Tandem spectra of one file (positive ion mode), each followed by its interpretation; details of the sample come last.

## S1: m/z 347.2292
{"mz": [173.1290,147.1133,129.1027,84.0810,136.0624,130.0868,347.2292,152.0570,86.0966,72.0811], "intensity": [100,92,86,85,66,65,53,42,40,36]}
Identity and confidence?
Tentatively serylisoleucyllysine, CCC(C)C(NC(=O)C(N)CO)C(=O)NC(CCCCN)C(=O)O or a related isomer (C15H30N4O5, [M+H]+). tR 0.3 min.
Structure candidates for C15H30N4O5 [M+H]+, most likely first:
- 13% isoleucylseryllysine, CCC(C)C(N)C(=O)NC(CO)C(=O)NC(CCCCN)C(=O)O
- 9% Leu-Ser-Lys, CC(C)CC(N)C(=O)NC(CO)C(=O)NC(CCCCN)C(=O)O
- 6% serylisoleucyllysine, CCC(C)C(NC(=O)C(N)CO)C(=O)NC(CCCCN)C(=O)O
- 5% serylleucyllysine, CC(C)CC(NC(=O)C(N)CO)C(=O)NC(CCCCN)C(=O)O
- 67% none of these
Peaks:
- 72.0811: C4H10N+
- 84.0810: C5H10N+
- 86.0966: C5H12N+
- 129.1027: C6H13N2O+
- 130.0868: C6H12NO2+
- 147.1133: C6H15N2O2+
- 173.1290: C8H17N2O2+
- 347.2292: C15H31N4O5+ (precursor)

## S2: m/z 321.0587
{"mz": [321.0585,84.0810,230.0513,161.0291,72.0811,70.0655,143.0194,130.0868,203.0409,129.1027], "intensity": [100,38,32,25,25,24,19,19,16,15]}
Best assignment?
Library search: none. No confident formula. Small ions: 130.0868 C6H12NO2+, 129.1027 C6H13N2O+, 84.0810 C5H10N+, 72.0811 C4H10N+, 70.0655 C4H8N+. tR 0.3 min.

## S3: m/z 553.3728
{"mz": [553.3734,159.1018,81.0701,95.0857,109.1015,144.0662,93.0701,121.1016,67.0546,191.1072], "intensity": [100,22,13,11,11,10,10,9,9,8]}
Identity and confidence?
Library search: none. No confident formula. Small ions: 159.1018 C8H15O3+, 144.0662 C6H10NO3+, 121.1016 C9H13+, 109.1015 C8H13+, 95.0857 C7H11+, 93.0701 C7H9+, 81.0701 C6H9+, 67.0546 C5H7+. tR 5.3 min.

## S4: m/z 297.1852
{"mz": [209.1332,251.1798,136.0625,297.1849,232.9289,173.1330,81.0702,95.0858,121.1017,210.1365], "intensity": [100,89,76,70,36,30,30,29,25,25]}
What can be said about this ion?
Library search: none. No confident formula. Neutral losses: CH2O2 to 251.1798. Small ions: 173.1330 C13H17+, 136.0625 C5H6N5+, 121.1017 C9H13+, 95.0858 C7H11+, 81.0702 C6H9+. tR 3.5 min.

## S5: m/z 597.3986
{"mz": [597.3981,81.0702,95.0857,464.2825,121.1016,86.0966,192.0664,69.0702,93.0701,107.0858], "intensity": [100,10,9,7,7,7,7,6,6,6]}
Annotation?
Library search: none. No confident formula. Small ions: 121.1016 C9H13+, 107.0858 C8H11+, 95.0857 C7H11+, 93.0701 C7H9+, 86.0966 C5H12N+, 81.0702 C6H9+, 69.0702 C5H9+. tR 5.1 min.

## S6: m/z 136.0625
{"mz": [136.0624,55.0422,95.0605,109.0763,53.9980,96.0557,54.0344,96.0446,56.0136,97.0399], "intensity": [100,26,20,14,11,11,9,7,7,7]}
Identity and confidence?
Tentative composition C5H6N5+. The call may need more than this one scan. tR 7.2 min.

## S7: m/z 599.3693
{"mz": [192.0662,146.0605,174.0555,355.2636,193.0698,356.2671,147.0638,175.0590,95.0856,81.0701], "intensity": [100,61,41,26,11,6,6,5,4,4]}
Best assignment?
Tentative composition C34H51N2O7+. tR 5.0 min.
Structure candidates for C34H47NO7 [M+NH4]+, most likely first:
- 17% CC(CCC(=O)O)C1CCC2C3C(O)CC4CC(OC(=O)CC5C(=O)Nc6ccccc65)CCC4(C)C3CC(O)C12C (in silico)
- 83% none of these
Peaks:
- 95.0856: C7H11+
- 146.0605: C9H8NO+
- 174.0555: C10H8NO2+
- 192.0662: C10H10NO3+
- 355.2636: C24H35O2+

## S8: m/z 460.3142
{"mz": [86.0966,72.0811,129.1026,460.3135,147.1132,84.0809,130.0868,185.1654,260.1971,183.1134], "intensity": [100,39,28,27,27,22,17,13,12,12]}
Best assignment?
Ion C21H42N5O6+, likely [M+H]+ of C21H41N5O6; structure open. tR 0.7 min.
Peaks:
- 72.0811: C4H10N+
- 84.0809: C5H10N+
- 86.0966: C5H12N+
- 129.1026: C6H13N2O+
- 130.0868: C6H12NO2+
- 147.1132: C6H15N2O2+
- 183.1134: C9H15N2O2+
- 185.1654: C10H21N2O+
- 260.1971: C12H26N3O3+
- 460.3135: C21H42N5O6+ (precursor)

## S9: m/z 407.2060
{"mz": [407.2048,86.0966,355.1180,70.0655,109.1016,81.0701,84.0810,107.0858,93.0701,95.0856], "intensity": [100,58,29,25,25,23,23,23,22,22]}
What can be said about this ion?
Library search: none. No confident formula. Small ions: 109.1016 C8H13+, 107.0858 C8H11+, 95.0856 C7H11+, 93.0701 C7H9+, 86.0966 C5H12N+, 84.0810 C5H10N+, 81.0701 C6H9+, 70.0655 C4H8N+. tR 3.1 min.

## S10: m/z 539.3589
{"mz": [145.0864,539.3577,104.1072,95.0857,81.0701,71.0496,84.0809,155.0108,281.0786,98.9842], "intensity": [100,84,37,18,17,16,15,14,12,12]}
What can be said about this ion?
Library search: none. No confident formula. Small ions: 145.0864 C7H13O3+, 104.1072 C5H14NO+, 95.0857 C7H11+, 84.0809 C5H10N+, 81.0701 C6H9+, 71.0496 C4H7O+. tR 4.9 min.

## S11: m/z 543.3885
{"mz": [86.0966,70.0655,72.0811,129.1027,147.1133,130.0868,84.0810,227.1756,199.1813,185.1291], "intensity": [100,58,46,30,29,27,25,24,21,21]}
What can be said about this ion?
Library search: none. No confident formula. Small ions: 147.1133 C6H15N2O2+, 130.0868 C6H12NO2+, 129.1027 C6H13N2O+, 86.0966 C5H12N+, 84.0810 C5H10N+, 72.0811 C4H10N+, 70.0655 C4H8N+. tR 1.7 min.

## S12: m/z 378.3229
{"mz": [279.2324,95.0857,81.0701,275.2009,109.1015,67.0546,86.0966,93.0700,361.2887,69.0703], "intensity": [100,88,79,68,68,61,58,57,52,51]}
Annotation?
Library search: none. Formula candidates: C20H44NO5+ 0.33. Small ions: 109.1015 C8H13+, 95.0857 C7H11+, 93.0700 C7H9+, 86.0966 C5H12N+, 81.0701 C6H9+, 69.0703 C5H9+, 67.0546 C5H7+. tR 4.4 min.

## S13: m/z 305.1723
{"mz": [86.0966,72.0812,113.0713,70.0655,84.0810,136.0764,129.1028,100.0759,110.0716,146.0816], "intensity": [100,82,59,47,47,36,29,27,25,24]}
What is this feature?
Ion C13H25N2O6+, likely [M+H]+ of C13H24N2O6; structure open. Likely class: Carboxylic acids and derivatives. tR 1.2 min.
Peaks:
- 70.0655: C4H8N+
- 72.0812: C4H10N+
- 84.0810: C5H10N+
- 86.0966: C5H12N+
- 100.0759: C5H10NO+
- 113.0713: C5H9N2O+
- 129.1028: C6H13N2O+
- 136.0764: C8H10NO+
- 146.0816: C6H12NO3+

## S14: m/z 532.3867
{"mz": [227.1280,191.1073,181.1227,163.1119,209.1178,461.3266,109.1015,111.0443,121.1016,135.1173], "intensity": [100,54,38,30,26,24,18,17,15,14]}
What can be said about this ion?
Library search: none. Formula candidates: C28H54NO8+ 0.25. Small ions: 163.1119 C11H15O+, 135.1173 C10H15+, 121.1016 C9H13+, 111.0443 C6H7O2+, 109.1015 C8H13+. tR 5.0 min.

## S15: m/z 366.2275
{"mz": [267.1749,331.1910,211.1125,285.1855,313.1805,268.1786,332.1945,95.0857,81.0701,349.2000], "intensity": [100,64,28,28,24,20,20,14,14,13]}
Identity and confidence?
Ion C20H32NO5+, likely [M+NH4]+ of C20H28O5; structure open. tR 3.4 min.
Peaks:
- 81.0701: C6H9+
- 95.0857: C7H11+
- 267.1749: C19H23O+ loss of CH9NO4
- 285.1855: C19H25O2+ loss of CH7NO3
- 313.1805: C20H25O3+ loss of 2 H2O + NH3
- 331.1910: C20H27O4+ loss of H2O + NH3

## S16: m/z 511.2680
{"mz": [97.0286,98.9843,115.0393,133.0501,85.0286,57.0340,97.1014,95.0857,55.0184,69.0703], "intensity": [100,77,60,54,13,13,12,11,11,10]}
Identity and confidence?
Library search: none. Formula candidates: C23H44O10P+ 0.17. Small ions: 133.0501 C5H9O4+, 115.0393 C5H7O3+, 97.1014 C7H13+, 97.0286 C5H5O2+, 95.0857 C7H11+, 85.0286 C4H5O2+, 69.0703 C5H9+, 57.0340 C3H5O+, 55.0184 C3H3O+. tR 4.7 min.

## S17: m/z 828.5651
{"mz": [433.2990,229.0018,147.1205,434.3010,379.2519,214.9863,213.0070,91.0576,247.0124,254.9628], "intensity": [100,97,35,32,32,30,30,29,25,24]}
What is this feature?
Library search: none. No confident formula. tR 7.5 min.

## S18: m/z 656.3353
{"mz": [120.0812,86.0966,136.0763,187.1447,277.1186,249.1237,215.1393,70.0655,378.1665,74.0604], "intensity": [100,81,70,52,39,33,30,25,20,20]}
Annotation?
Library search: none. No confident formula. Small ions: 136.0763 C8H10NO+, 120.0812 C8H10N+, 86.0966 C5H12N+, 74.0604 C3H8NO+, 70.0655 C4H8N+. tR 3.0 min.

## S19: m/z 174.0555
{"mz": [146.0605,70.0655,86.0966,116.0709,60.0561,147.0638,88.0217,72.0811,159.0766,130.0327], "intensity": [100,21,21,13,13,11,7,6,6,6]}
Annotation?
Tentative composition C10H8NO2+. Another ion of the same compound would help confirm this. tR 2.1 min.
Peaks:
- 146.0605: C9H8NO+ loss of CO

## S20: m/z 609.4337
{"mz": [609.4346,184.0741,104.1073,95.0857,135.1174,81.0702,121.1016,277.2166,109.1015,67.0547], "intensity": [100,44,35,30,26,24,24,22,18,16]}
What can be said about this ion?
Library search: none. No confident formula. Small ions: 135.1174 C10H15+, 121.1016 C9H13+, 109.1015 C8H13+, 104.1073 C5H14NO+, 95.0857 C7H11+, 81.0702 C6H9+, 67.0547 C5H7+. tR 5.6 min.

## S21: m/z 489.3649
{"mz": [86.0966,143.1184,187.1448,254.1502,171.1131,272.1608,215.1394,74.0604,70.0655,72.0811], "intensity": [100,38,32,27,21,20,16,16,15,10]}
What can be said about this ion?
Tentative composition C24H49N4O6+. A better scan would help confirm this. tR 1.9 min.
Structure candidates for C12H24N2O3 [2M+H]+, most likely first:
- 17% H-Leu-Ile-OH, CCC(C)C(NC(=O)C(N)CC(C)C)C(=O)O
- 8% Leucylleucine, CC(C)CC(N)C(=O)NC(CC(C)C)C(=O)O
- 7% Isoleucylisoleucine, CCC(C)C(N)C(=O)NC(C(=O)O)C(C)CC
- 5% H-Ile-Leu-OH, CCC(C)C(N)C(=O)NC(CC(C)C)C(=O)O
- 63% none of these
Peaks:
- 70.0655: C4H8N+
- 72.0811: C4H10N+
- 74.0604: C3H8NO+
- 86.0966: C5H12N+
- 143.1184: C7H15N2O+
- 171.1131: C8H15N2O2+
- 187.1448: C9H19N2O2+
- 215.1394: C10H19N2O3+
- 254.1502: C12H20N3O3+
- 272.1608: C12H22N3O4+

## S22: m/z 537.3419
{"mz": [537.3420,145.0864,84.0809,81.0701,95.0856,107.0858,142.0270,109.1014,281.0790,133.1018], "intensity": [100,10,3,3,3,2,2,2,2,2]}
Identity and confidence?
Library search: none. Formula candidates: C29H46N4NaO4+ 0.16. Small ions: 145.0864 C7H13O3+, 133.1018 C10H13+, 109.1014 C8H13+, 107.0858 C8H11+, 95.0856 C7H11+, 84.0809 C5H10N+, 81.0701 C6H9+. tR 5.0 min.

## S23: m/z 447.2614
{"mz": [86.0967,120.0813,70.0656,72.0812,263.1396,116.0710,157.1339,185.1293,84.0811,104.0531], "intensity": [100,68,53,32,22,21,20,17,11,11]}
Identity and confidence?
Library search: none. Formula candidates: C23H35N4O5+ 0.13. Small ions: 157.1339 C8H17N2O+, 120.0813 C8H10N+, 116.0710 C5H10NO2+, 86.0967 C5H12N+, 84.0811 C5H10N+, 72.0812 C4H10N+, 70.0656 C4H8N+. tR 2.7 min.

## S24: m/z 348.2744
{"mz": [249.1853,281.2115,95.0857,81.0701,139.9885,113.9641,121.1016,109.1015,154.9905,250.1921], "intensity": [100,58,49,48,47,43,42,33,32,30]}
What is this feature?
Ion C18H38NO5+, likely [M+NH4]+ of C18H34O5; structure open. tR 5.1 min.
Structure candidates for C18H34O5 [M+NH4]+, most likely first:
- 11% COC(=O)CCCCCCCC(O)CCCCCCC(=O)OC (in silico)
- 3% COC(=O)CCCCCCCCC(O)CCCCCC(=O)OC (in silico)
- 86% none of these
Peaks:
- 81.0701: C6H9+
- 95.0857: C7H11+
- 109.1015: C8H13+
- 121.1016: C9H13+
- 249.1853: C16H25O2+ loss of C2H13NO3
- 281.2115: C17H29O3+ loss of CH9NO2

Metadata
Organism or sample type: Mus musculus
Instrument: Q-Exactive
Study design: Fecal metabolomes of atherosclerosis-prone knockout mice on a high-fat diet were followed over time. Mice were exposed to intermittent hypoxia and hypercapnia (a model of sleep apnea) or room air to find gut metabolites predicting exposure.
Sample metadata: material: feces
Dataset: assorted dataset
Tags: hypoxia atherosclerosis sleep apnea
MassIVE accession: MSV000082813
